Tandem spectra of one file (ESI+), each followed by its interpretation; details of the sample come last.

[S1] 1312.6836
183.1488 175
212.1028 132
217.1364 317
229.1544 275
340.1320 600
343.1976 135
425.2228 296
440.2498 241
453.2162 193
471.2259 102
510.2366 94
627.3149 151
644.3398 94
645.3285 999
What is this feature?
Best ion formula, uncertain: C67H98N11O12S2+. Estimated probability 0.53. Observed at 248 s.
Peak formulas, by exact mass: 229.1544: C11H21N2O3+ | 217.1364: C10H21N2OS+ | 183.1488: C10H19N2O+

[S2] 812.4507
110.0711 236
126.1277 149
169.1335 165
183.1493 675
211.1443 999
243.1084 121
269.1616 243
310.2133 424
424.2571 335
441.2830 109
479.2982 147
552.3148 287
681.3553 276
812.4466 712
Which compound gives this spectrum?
Best ion formula, uncertain: C36H62N9O12+. A better scan would help confirm this. Estimated probability 0.70. Observed at 249 s.
Peak formulas, by exact mass: 812.4466: C36H62N9O12+ (precursor) | 681.3553: C30H49N8O10+ | 310.2133: C16H28N3O3+ | 269.1616: C12H21N4O3+ | 211.1443: C11H19N2O2+ | 183.1493: C10H19N2O+ | 169.1335: C9H17N2O+ | 126.1277: C8H16N+ | 110.0711: C5H8N3+

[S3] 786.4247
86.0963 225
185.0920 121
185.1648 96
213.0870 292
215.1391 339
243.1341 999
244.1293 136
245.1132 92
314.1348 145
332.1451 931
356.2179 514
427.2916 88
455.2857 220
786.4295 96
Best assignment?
Best ion formula, uncertain: C35H60N7O13+. Estimated probability 0.66. Observed at 248 s.
Candidates for C35H59N7O13 [M+H]+, with the chance of each: 0.10 CCC(C)C(NC(=O)C(C)NC(=O)C1CC(O)CN1C(=O)C(CC(=O)O)NC(=O)C(CC(C)C)NC(=O)C(CCC(=O)O)NC(=O)C(N)CC(C)C)C(=O)O (in silico) | 0.90 other
Peak formulas, by exact mass: 786.4295: C35H60N7O13+ (precursor) | 245.1132: C10H17N2O5+ | 244.1293: C10H18N3O4+ | 243.1341: C11H19N2O4+ | 215.1391: C10H19N2O3+ | 213.0870: C9H13N2O4+ | 185.1648: C10H21N2O+ | 185.0920: C8H13N2O3+ | 86.0963: C5H12N+

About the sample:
Species: Escherichia coli
Instrument: Orbitrap ID-X
Run details: medium: LB; method: Orbitrap ID-X LC-MS/MS; extract: XAD resin
Project: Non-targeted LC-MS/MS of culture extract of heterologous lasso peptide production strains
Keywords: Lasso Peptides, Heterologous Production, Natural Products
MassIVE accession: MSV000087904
